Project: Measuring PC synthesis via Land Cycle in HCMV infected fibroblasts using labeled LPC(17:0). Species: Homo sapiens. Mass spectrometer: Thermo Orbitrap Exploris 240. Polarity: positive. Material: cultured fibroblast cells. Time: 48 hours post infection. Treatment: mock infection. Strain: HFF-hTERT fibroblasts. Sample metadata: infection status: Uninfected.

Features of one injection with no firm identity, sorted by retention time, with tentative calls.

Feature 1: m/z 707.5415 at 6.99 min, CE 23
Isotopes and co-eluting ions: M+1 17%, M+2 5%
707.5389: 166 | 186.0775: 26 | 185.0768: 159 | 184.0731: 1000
Likely the lipid PC 30:0 (C38H76NO8P, [M+H]+). What was isolated is the M+1 isotope of that ion. (p = 0.90)

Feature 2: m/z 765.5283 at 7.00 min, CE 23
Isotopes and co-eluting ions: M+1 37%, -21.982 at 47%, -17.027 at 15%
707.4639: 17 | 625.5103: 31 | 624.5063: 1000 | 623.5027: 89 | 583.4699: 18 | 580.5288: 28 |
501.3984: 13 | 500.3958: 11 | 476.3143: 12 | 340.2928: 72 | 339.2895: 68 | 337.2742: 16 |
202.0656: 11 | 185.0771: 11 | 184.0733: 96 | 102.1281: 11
Ion formula C43H75NO8P+; adduct and structure open. What was isolated is the M+1 isotope of that ion.

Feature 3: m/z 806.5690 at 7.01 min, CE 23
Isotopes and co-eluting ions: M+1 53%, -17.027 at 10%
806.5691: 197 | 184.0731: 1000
Ion C46H81NO8P+, likely [M+H]+ of C46H80NO8P; structure open. Class: Glycerophospholipids. A better scan would help confirm this. (p = 0.82)

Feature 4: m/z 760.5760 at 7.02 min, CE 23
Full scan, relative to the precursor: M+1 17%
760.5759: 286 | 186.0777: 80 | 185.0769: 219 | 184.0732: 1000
Likely the lipid PC 34:2 (C42H80NO8P, [M+H]+). What was isolated is the M+2 isotope of that ion. (p = 0.90)

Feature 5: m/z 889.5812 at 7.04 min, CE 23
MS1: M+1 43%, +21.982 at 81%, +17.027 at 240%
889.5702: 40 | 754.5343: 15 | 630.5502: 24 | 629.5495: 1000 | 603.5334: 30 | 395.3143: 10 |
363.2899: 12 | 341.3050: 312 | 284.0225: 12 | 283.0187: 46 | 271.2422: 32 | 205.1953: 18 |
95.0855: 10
A weak lead: PI 38:3, C47H85O13P, [M+H]+. (p = 0.64)

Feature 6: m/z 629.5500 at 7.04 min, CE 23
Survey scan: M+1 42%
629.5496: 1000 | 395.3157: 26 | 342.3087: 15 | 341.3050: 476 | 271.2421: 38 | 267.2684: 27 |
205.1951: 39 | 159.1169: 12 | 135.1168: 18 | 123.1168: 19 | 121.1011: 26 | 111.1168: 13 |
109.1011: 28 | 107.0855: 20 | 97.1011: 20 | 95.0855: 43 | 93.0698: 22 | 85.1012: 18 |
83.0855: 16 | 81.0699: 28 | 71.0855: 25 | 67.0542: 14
Best ion formula, uncertain: C41H73O4+. (p = 0.74)

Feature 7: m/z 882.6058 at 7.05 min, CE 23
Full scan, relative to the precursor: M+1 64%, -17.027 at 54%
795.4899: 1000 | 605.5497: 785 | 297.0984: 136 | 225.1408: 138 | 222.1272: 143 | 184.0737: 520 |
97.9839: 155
Best ion formula, uncertain: C45H89NO13P+. Class: Glycerophospholipids. A better scan would help confirm this. (p = 0.82)

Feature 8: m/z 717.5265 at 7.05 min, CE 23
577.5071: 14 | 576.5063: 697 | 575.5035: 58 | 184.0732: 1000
Losses from the precursor: C2H8NO4P to 576.5063. Ion formula C39H75NO8P+; adduct and structure open. Class: Glycerophospholipids. What was isolated is the M+1 isotope of that ion. (p = 0.98) The spectrum may be mixed.

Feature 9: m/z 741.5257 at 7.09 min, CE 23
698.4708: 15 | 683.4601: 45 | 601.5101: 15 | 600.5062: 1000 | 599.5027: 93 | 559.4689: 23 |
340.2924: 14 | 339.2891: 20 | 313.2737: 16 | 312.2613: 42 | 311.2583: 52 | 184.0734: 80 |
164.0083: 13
Losses from the precursor: C2H8NO4P to 600.5062. Ion formula C41H75NO8P+; adduct and structure open. What was isolated is the M+1 isotope of that ion.

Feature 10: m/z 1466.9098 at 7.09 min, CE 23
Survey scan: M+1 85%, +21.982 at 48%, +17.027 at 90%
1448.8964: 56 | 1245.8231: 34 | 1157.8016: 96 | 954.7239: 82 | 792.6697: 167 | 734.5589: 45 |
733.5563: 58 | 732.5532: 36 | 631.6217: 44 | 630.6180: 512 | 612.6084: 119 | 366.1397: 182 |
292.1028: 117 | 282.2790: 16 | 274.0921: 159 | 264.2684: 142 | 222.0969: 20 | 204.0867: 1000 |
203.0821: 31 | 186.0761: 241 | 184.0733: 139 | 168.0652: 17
Ion C73H132N3O26+, likely [M+H]+ of C73H131N3O26; structure open. Class: Sphingolipids. (p = 0.96).
Possible structures for C73H131N3O26 [M+H]+ (probability): GM2 d18:1/24:1, CCCCCCCCC=CCCCCCCCCCCCCCC(=O)NC(COC1OC(CO)C(OC2OC(CO)C(OC3OC(CO)C(O)C(O)C3NC(C)=O)C(OC3(C(=O)O)CC(O)C(NC(C)=O)C(C(O)C(O)CO)O3)C2O)C(O)C1O)C(O)C=CCCCCCCCCCCCCC (0.30) | none of these (0.70)

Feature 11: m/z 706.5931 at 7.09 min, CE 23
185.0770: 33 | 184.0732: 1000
[M+H]+ of SM 34:0;O2, C39H81N2O6P. What was isolated is the M+1 isotope of that ion. (p = 0.91) The spectrum may be mixed.

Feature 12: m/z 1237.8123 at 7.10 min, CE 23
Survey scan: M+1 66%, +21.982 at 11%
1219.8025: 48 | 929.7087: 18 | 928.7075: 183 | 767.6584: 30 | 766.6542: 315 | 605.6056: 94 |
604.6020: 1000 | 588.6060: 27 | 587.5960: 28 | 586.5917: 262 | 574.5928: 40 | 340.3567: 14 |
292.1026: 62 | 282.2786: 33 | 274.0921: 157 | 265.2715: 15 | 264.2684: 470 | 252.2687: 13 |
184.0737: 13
Ion C63H117N2O21+, likely [M+H]+ of C63H116N2O21; structure open. Much of the strong signal is not assigned to this ion.

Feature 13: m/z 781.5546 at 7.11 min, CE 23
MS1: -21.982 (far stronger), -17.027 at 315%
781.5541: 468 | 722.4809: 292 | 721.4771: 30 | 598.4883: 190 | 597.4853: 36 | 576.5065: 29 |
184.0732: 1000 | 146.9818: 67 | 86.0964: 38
Losses from the precursor: C3H9N to 722.4809. A weak lead: PC 36:5, C44H78NO8P, [M+H]+. What was isolated is the M+1 isotope of that ion. (p = 0.66)

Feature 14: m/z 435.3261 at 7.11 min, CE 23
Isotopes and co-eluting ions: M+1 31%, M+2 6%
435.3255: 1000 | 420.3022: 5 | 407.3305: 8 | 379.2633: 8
Losses from the precursor: CO to 407.3305, C4H8 to 379.2633. Best ion formula, uncertain: C30H43O2+. (p = 0.83)

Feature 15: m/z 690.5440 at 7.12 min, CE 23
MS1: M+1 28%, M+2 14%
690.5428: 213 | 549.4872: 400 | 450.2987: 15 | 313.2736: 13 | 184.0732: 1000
Likely the lipid PC O-30:1 (C38H76NO7P, [M+H]+). (p = 0.87)
